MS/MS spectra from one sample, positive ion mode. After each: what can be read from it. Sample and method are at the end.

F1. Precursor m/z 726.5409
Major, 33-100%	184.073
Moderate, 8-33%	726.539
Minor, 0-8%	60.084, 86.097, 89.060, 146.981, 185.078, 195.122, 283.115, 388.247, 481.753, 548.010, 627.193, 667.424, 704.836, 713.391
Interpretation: Best ion formula, uncertain: C41H77NO7P+. tR 878 s.

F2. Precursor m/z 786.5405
Major, 33-100%	184.073, 786.539 [precursor]
Moderate, 8-33%	727.464 [C41H69NaO7P+ (C3H9N lost)]
Minor, 0-8%	79.054, 83.048, 85.102, 86.096 [C5H12N+], 97.100, 109.100, 133.084, 146.980, 159.114, 184.044, 185.074, 186.075, 603.472, 604.471, 728.471, 729.474, 731.456, 749.466, 768.596, 768.887, 769.558, 769.596
Interpretation: Best ion formula, uncertain: C44H78NNaO7P+. This ion alone may not settle the call. tR 885 s.

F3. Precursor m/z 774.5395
Major, 33-100%	184.073
Moderate, 8-33%	774.539 [precursor]
Minor, 0-8%	57.069 [C4H9+], 71.073, 86.096 [C5H12N+], 87.042, 131.067, 166.064, 173.135, 185.073, 243.154, 313.272 [C19H37O3+], 466.248, 532.334, 591.352, 591.461, 591.564, 593.401, 664.636, 675.000, 692.850, 696.440, 715.468 [C42H68O7P+ (C3H9N lost)], 716.466 [C41H67NO7P+ (C4H10 lost)], 717.462, 745.008, 748.499
Interpretation: Best ion formula, uncertain: C45H77NO7P+. This scan alone may not settle the call. tR 891 s.

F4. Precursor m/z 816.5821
Major, 33-100%	86.096 [C5H12N+], 184.073
Moderate, 8-33%	60.080 [C3H10N+]
Minor, 0-8%	55.017, 55.055 [C4H7+], 57.070 [C4H9+], 67.054 [C5H7+], 69.069 [C5H9+], 71.049 [C4H7O+], 71.072, 73.065, 81.070 [C6H9+], 83.085 [C6H11+], 85.100, 87.101, 93.068, 95.086 [C7H11+], 96.090, 98.095, 104.106 [C5H14NO+], 109.100, 117.091, 123.117, 124.999, 137.130, 166.060, 185.076, 197.077 [C8H14NaO4+]
Interpretation: Best ion formula, uncertain: C46H84NNaO7P+. Class: Glycerophospholipids. tR 897 s.

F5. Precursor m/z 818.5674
Major, 33-100%	184.073, 818.567 [precursor]
Moderate, 8-33%	83.084, 635.495, 759.493 [C44H72O8P+ (C3H9N lost)], 760.495 [C43H71NO8P+ (C4H10 lost)]
Minor, 0-8%	89.059, 95.084, 104.105, 131.085 [C10H11+], 185.078, 366.240, 470.298, 494.260, 513.312, 524.315, 553.454, 579.748, 616.315, 636.500, 678.920, 729.370, 732.329, 756.456, 761.475, 789.448, 794.564, 802.565
Interpretation: Best ion formula, uncertain: C47H81NO8P+. tR 898 s.

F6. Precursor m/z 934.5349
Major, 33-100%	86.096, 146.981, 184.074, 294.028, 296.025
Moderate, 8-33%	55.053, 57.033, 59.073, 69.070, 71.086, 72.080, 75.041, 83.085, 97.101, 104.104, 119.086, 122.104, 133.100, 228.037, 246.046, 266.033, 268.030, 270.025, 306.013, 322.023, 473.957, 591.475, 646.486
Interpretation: By mass alone: 133.100 C10H13+, 119.086 C9H11+, 97.101 C7H13+, 86.096 C5H12N+, 83.085 C6H11+, 71.086 C5H11+, 69.070 C5H9+, 57.033 C3H5O+, 55.053 C4H7+. No formula scored well. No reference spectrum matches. tR 901 s.

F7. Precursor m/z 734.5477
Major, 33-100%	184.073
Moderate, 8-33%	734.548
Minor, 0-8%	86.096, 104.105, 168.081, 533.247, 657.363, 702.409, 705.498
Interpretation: Best ion formula, uncertain: C43H77NO6P+. tR 902 s.

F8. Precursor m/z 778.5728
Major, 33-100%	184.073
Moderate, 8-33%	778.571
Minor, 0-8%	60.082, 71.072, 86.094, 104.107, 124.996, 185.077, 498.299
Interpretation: Best ion formula, uncertain: C45H81NO7P+. tR 911 s.

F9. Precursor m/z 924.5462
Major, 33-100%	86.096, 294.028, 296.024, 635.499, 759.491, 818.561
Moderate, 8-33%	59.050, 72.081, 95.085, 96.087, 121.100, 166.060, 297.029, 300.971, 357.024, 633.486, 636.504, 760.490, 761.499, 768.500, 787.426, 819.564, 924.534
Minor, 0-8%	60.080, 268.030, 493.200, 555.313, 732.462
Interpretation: By mass alone: 95.085 C7H11+, 86.096 C5H12N+, 72.081 C4H10N+, 59.050 C3H7O+. No formula scored well. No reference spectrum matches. tR 911 s.

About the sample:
Source: Tunicata
Acquired on: 6545 Q-TOF LC/MS
Study design: Tunicates (mainly Didemnum and Lissoclinum) were collected in 2018 and extracted for LC-MS/MS natural product profiling. The runs are specimen extracts, fractions and blanks.
Preparation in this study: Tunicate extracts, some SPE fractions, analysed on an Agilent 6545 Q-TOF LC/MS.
Sample: method: Agilent 6545 Q-TOF LC/MS; material: tunicate
Dataset: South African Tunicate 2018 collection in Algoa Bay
